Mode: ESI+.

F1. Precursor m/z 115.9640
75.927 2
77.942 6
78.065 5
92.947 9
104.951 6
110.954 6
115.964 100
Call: Likely inorganic or metal-containing ion. A better scan would help confirm this. RT 10.0 min.

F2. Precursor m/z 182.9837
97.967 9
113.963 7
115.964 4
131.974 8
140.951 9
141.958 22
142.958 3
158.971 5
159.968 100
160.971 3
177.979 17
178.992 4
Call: Likely inorganic or metal-containing ion. RT 10.0 min.

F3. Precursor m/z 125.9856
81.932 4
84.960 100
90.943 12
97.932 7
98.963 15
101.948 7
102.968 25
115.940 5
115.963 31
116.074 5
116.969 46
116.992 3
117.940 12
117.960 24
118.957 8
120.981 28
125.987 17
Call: Likely inorganic or metal-containing ion. RT 10.0 min.

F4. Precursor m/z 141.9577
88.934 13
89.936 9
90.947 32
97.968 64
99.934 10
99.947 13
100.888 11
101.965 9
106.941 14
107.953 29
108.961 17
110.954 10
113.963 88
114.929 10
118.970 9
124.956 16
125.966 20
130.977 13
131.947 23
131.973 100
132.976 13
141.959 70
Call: Likely inorganic or metal-containing ion. A better scan would help confirm this. RT 10.0 min.

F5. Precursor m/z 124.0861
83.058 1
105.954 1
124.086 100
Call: Ion formula probably C6H10N3+. A better scan would help confirm this. RT 9.9 min.

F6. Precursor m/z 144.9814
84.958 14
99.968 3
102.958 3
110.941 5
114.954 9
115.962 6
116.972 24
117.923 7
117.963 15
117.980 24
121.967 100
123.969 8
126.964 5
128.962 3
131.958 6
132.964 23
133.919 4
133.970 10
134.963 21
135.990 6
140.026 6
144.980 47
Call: Ion formula probably C5H2N2NaS+. A better scan would help confirm this. Much of the strong signal is not assigned to this ion. RT 10.0 min.

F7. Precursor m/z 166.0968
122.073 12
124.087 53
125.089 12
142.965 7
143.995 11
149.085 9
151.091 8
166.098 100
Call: Ion formula probably C8H12N3O+. RT 9.9 min.

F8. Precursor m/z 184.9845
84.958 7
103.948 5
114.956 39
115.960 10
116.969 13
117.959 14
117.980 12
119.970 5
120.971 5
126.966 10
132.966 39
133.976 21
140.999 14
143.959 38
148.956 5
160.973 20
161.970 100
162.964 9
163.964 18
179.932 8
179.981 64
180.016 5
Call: Likely inorganic or metal-containing ion. RT 10.0 min.

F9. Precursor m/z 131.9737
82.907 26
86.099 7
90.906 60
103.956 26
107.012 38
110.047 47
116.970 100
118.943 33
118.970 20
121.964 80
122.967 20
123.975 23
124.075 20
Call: Likely inorganic or metal-containing ion. A better scan would help confirm this. RT 10.0 min.

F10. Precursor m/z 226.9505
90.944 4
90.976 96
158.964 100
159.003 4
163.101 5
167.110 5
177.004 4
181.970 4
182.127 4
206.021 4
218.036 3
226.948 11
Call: Reads as salt cluster ion (C3HO4F3Na3+). A better scan would help confirm this. RT 9.9 min.

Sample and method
Sample origin: Staphylococcus epidermidis
MS platform: maXis
Sample: extract: methanol; material: bacterial culture supernatant extract; setting: healthy human skin isolate; medium: Tryptic Soy Broth
Dataset: Staphylococcus healthy skin isolates
